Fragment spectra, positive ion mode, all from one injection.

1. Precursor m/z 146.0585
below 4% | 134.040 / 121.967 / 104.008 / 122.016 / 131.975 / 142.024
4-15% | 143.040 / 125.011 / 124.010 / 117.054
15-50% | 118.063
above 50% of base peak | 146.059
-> Tentative composition C9H8NO+. A better scan would help confirm this. Eluted at 3.0 min.

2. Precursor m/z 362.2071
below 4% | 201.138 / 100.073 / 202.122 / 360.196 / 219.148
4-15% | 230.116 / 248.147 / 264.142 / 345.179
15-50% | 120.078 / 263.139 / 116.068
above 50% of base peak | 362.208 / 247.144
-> [M+H]+ of C19H27N3O4; a weak lead is Val-Phe-Pro, CC(C)C(N)C(=O)NC(Cc1ccccc1)C(=O)N1CCCC1C(=O)O or something close to it. Confidence 0.52. Eluted at 2.6 min.
Annotated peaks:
  362.208 = C19H28N3O4+ (precursor)
  345.179 = C19H25N2O4+
  263.139 = C14H19N2O3+
  247.144 = C14H19N2O2+
  230.116 = C14H16NO2+
  219.148 = C13H19N2O+
  202.122 = C13H16NO+
  201.138 = C13H17N2+

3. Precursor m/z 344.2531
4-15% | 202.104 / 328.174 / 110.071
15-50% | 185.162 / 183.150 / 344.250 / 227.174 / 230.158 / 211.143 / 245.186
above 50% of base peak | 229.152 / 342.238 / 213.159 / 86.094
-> Ion formula C17H34N3O4+; adduct and structure open. Eluted at 2.7 min.

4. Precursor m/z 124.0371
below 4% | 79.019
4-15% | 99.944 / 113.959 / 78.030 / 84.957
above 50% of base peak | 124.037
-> Reads as inorganic or metal-containing ion. A better scan would help confirm this. Confidence 0.62. Eluted at 2.9 min.

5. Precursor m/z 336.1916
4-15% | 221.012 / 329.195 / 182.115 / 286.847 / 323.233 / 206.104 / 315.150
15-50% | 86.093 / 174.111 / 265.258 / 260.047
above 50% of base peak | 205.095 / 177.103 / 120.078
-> Ion C17H26N3O4+, likely [M+H]+ of C17H25N3O4; structure open. Some main peaks are unassigned, so the spectrum may be mixed. Eluted at 3.0 min.

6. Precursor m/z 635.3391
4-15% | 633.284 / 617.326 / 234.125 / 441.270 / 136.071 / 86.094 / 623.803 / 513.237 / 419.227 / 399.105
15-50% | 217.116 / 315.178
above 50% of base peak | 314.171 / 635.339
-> Tentative composition C30H47N6O9+. A better scan would help confirm this. Confidence 0.73. Eluted at 2.8 min.
Annotated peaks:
  635.339 = C30H47N6O9+ (precursor)
  617.326 = C30H45N6O8+
  441.270 = C21H37N4O6+
  314.171 = C14H24N3O5+

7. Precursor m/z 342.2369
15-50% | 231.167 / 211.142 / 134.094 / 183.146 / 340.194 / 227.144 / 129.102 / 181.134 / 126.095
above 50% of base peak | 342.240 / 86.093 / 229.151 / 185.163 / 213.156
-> Ion formula C17H32N3O4+; adduct and structure open. A better scan would help confirm this. Some main peaks are unassigned, so the spectrum may be mixed. Eluted at 2.8 min.

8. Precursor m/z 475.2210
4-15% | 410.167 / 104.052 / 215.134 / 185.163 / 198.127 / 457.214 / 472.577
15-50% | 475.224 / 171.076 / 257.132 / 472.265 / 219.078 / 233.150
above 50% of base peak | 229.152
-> Ion formula C20H35N4O7S+; adduct and structure open. A better scan would help confirm this. Eluted at 2.9 min.

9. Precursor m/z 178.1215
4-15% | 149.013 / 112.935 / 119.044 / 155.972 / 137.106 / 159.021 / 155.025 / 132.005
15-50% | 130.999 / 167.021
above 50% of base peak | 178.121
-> Tentative composition C11H16NO+. A better scan would help confirm this. Eluted at 3.2 min.

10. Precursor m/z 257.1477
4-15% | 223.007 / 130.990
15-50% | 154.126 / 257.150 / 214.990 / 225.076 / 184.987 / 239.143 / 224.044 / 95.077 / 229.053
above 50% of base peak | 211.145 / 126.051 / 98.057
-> Tentative composition C12H21N2O4+. A better scan would help confirm this. Some main peaks are unassigned, so the spectrum may be mixed. Eluted at 2.6 min.

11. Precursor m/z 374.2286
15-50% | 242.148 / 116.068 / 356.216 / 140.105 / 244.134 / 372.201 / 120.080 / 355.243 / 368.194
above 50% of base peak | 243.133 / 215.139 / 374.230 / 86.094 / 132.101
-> Tentative composition C17H32N3O6+. Confidence 0.68. Eluted at 2.7 min.
Annotated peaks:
  374.230 = C17H32N3O6+ (precursor)
  356.216 = C17H30N3O5+
  243.133 = C11H19N2O4+
  242.148 = C11H20N3O3+
  215.139 = C10H19N2O3+
  132.101 = C6H14NO2+
  120.080 = C8H10N+
Chance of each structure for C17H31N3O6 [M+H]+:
  Glu-Leu-Ile, CCC(C)C(NC(=O)C(CC(C)C)NC(=O)C(N)CCC(=O)O)C(=O)O 0.08
  Leu-Glu-Leu, CC(C)CC(N)C(=O)NC(CCC(=O)O)C(=O)NC(CC(C)C)C(=O)O 0.07
  Glu-Ile-Leu, CCC(C)C(NC(=O)C(N)CCC(=O)O)C(=O)NC(CC(C)C)C(=O)O 0.06
  other 0.79

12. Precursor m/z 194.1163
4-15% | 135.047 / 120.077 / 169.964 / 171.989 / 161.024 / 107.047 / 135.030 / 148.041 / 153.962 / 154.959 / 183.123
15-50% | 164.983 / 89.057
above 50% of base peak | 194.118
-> Tentative composition C11H16NO2+. A better scan would help confirm this. Some main peaks are unassigned, so the spectrum may be mixed. Eluted at 2.7 min.

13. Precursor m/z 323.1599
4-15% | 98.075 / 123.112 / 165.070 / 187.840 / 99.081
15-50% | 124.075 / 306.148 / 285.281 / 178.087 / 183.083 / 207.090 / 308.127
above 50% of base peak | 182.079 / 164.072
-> Ion C16H23N2O5+, likely [M+H]+ of C16H22N2O5; structure open. Eluted at 2.8 min.

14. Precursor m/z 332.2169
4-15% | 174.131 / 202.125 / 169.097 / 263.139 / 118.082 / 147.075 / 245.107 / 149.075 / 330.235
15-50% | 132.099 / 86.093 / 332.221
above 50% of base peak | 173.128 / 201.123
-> Ion C15H30N3O5+, likely [M+H]+ of C15H29N3O5; structure open. A better scan would help confirm this. Confidence 0.91. Eluted at 2.6 min.
Annotated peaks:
  332.221 = C15H30N3O5+ (precursor)
  201.123 = C9H17N2O3+
  173.128 = C8H17N2O2+
  169.097 = C8H13N2O2+
  147.075 = C5H11N2O3+

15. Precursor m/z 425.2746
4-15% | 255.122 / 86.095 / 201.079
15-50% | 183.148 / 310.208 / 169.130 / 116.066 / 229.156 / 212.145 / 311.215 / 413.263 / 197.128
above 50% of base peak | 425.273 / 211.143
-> Tentative composition C21H37N4O5+. A better scan would help confirm this. Eluted at 3.0 min.

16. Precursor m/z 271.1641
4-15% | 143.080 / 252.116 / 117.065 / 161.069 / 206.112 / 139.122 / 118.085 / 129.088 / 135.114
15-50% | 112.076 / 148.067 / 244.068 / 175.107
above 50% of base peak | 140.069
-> Ion formula C13H23N2O4+; adduct and structure open. A better scan would help confirm this. Some main peaks are unassigned, so the spectrum may be mixed. Eluted at 2.7 min.

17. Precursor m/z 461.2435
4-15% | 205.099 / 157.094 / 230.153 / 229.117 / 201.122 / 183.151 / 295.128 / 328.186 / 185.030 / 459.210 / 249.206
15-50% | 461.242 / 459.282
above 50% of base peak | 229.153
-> Ion C20H37N4O6S+, likely [M+H]+ of C20H36N4O6S; structure open. A better scan would help confirm this. Confidence 0.87. Eluted at 3.1 min.
Annotated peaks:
  461.242 = C20H37N4O6S+ (precursor)
  295.128 = C14H19N2O5+
  230.153 = C15H20NO+
  229.153 = C11H21N2O3+
  229.117 = C10H17N2O4+
  201.122 = C9H17N2O3+
  185.030 = C5H5N4O4+
Chance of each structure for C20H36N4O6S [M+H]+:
  CCC(C)C(NC(=O)C1CCCN1C(=O)C(CCSC)NC(=O)C(N)C(C)O)C(=O)O (in silico) 0.10
  CSCCC(NC(=O)C(N)C(C)O)C(=O)N1CCCC1C(=O)NC(CC(C)C)C(=O)O (in silico) 0.05
  other 0.85

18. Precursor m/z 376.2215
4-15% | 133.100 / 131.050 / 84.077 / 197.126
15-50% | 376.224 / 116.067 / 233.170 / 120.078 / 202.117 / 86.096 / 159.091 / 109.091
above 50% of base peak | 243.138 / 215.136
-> Ion formula C20H30N3O4+; adduct and structure open. A better scan would help confirm this. Eluted at 2.8 min.

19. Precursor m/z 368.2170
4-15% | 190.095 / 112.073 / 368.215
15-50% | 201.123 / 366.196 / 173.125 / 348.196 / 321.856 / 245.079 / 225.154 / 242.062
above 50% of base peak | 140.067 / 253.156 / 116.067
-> Tentative composition C18H30N3O5+. Eluted at 3.0 min.

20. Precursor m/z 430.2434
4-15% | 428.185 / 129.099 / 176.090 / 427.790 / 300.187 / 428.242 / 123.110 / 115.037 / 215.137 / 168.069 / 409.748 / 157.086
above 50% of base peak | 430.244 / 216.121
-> Tentative composition C21H36NO8+. A better scan would help confirm this. Eluted at 3.1 min.

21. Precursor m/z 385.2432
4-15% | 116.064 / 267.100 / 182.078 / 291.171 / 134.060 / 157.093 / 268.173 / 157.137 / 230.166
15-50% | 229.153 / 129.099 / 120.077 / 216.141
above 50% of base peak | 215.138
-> Ion C18H33N4O5+, likely [M+H]+ of C18H32N4O5; structure open. A better scan would help confirm this. Confidence 0.87. Eluted at 2.6 min.
Annotated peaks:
  291.171 = C16H23N2O3+
  229.153 = C11H21N2O3+
  215.138 = C10H19N2O3+
  182.078 = C4H12N3O5+
  134.060 = C8H8NO+
  120.077 = C3H10N3O2+

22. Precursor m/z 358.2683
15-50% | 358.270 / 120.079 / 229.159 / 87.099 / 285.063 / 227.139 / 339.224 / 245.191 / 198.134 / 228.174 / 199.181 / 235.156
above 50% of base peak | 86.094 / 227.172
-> Ion formula C18H36N3O4+; adduct and structure open. A better scan would help confirm this. Some main peaks are unassigned, so the spectrum may be mixed. Eluted at 3.0 min.

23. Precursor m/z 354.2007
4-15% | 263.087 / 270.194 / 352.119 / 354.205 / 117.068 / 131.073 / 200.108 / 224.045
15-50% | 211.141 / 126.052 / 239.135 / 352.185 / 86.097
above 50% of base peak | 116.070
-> Tentative composition C17H28N3O5+. A better scan would help confirm this. Confidence 0.73. Eluted at 2.9 min.
Annotated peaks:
  354.205 = C17H28N3O5+ (precursor)
  131.073 = C9H9N+•
  116.070 = C5H10NO2+
  86.097 = C5H12N+

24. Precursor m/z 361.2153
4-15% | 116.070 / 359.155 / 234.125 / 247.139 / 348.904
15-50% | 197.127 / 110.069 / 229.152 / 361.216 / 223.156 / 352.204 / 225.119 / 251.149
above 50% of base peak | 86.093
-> Fragments with one fitting formula: 116.070 C5H10NO2+. No formula scored well. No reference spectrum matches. Eluted at 2.9 min.

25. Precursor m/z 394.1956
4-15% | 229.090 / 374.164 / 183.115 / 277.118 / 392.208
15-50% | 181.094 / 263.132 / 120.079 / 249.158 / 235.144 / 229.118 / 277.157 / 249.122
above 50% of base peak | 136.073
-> Ion C19H28N3O6+, likely [M+H]+ of C19H27N3O6; structure open. A better scan would help confirm this. Confidence 0.83. Eluted at 2.7 min.
Annotated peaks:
  277.157 = C18H19N3+•
  277.118 = C14H17N2O4+
  263.132 = C18H17NO+•
  249.158 = C14H21N2O2+
  249.122 = C13H17N2O3+
  235.144 = C13H19N2O2+
  229.118 = C10H17N2O4+
  229.090 = C17H11N+•

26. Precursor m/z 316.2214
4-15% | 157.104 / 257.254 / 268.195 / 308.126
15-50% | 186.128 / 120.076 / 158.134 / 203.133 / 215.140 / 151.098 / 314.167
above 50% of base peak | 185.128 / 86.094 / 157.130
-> Tentative composition C15H30N3O4+. A better scan would help confirm this. Some main peaks are unassigned, so the spectrum may be mixed. Eluted at 2.6 min.

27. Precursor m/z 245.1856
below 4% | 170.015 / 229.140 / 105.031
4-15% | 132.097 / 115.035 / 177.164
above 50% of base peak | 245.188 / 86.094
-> Ion formula C12H25N2O3+; adduct and structure open. A better scan would help confirm this. Some main peaks are unassigned, so the spectrum may be mixed. Eluted at 3.1 min.

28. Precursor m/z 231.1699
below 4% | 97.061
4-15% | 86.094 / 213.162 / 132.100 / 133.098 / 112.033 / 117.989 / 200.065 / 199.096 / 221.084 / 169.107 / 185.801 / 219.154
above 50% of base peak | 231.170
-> Tentative composition C11H23N2O3+. Eluted at 2.6 min.

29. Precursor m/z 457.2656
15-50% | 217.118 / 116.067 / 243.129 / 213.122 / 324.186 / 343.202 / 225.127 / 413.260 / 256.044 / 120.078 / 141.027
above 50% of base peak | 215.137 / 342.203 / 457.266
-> Tentative composition C21H37N4O7+. A better scan would help confirm this. Confidence 0.69. Eluted at 2.8 min.
Annotated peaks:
  457.266 = C21H37N4O7+ (precursor)
  343.202 = C20H27N2O3+
  342.203 = C16H28N3O5+
  256.044 = C10H10NO7+
  243.129 = C6H19N4O6+
  225.127 = C16H17O+
  217.118 = C9H17N2O4+
  215.137 = C10H19N2O3+
  213.122 = C10H17N2O3+

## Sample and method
Sample origin: Mus musculus
MS platform: maXis
Run details: antibiotics: none; genotype: Iga knockout; strain: C57Bl/6; health: NASH, HCC, no IgA; time: 11 months; extract: ethanol-water (9:1); material: feces; method: reverse phase C18, ESI positive, maXis Impact HD; treatment: high-fat diet
Data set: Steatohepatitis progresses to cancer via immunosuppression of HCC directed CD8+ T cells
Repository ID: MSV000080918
